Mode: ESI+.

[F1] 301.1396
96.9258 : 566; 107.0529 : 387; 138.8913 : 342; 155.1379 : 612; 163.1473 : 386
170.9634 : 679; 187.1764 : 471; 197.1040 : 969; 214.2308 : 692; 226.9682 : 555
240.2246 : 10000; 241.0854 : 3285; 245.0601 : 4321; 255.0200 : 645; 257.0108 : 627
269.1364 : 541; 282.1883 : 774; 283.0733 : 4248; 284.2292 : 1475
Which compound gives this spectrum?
Ion formula probably C16H22NaO4+. A better scan would help confirm this. Elutes at 21.5 min.

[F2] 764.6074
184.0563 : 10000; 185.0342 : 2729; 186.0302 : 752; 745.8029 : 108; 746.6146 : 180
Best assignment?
Ion formula probably C42H85NO8P+. The selected precursor is its M+2 isotope peak. Elutes at 21.9 min.

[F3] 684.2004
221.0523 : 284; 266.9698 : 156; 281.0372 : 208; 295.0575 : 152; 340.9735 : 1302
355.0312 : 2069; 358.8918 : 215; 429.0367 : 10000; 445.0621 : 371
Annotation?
Reads as siloxane background ion. A better scan would help confirm this. Confidence 0.93. Elutes at 21.6 min.

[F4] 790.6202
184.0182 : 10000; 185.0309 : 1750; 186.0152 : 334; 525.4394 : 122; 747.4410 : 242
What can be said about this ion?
Ion formula probably C44H87NO8P+. The selected precursor is its M+2 isotope peak. Elutes at 22.0 min.

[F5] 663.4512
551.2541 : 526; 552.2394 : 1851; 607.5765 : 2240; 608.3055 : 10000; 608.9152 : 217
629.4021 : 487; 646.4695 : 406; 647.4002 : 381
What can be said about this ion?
Composition C42H64O4P+; not identified further. A better scan would help confirm this. Some main peaks are unassigned, so the spectrum may be mixed. Elutes at 21.9 min.

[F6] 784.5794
95.0852 : 138; 109.1009 : 124; 146.9817 : 10000 "C2H5NaO4P+"; 239.2367 : 198; 267.2679 : 131
441.2375 : 612 "C21H39NaO6P+"; 469.2688 : 189; 478.3295 : 147; 500.3123 : 109; 506.3586 : 114
579.5341 : 5610 "C37H71O4+"; 601.5164 : 6670; 725.5082 : 2771 "C39H75NaO8P+"; 784.5826 : 1177 "C42H84NNaO8P+ (precursor)"
Annotation?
Ion formula probably C42H84NNaO8P+. Class: Glycerophospholipids. Confidence 0.63. Elutes at 21.9 min.

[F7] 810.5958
95.0852 : 169; 109.1010 : 136; 146.9816 : 10000 "C2H5NaO4P+"; 184.0731 : 787; 265.2524 : 165
441.2374 : 153; 467.2531 : 410 "C23H41NaO6P+"; 469.2688 : 168; 495.2836 : 123; 605.5502 : 5337 "C39H73O4+"
606.5519 : 189; 626.5704 : 164; 627.5312 : 8125; 628.5378 : 274; 751.5235 : 3164 "C41H77NaO8P+"
752.5323 : 130; 810.5972 : 1383 "C44H86NNaO8P+ (precursor)"
Identity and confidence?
Composition C44H86NNaO8P+; not identified further. A better scan would help confirm this. Confidence 0.92. Elutes at 22.0 min.

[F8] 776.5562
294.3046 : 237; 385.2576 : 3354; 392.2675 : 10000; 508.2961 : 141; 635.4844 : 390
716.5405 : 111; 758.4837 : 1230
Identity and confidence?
A weak lead: PE 40:5, C45H80NO8P, [M+H-H2O]+. A better scan would help confirm this. Confidence 0.66. Elutes at 21.5 min.

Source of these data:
Acquired on: LTQ Velos ETD
Method: lipidomics LC-MS/MS positive mode
Run type: pooled QC
Title: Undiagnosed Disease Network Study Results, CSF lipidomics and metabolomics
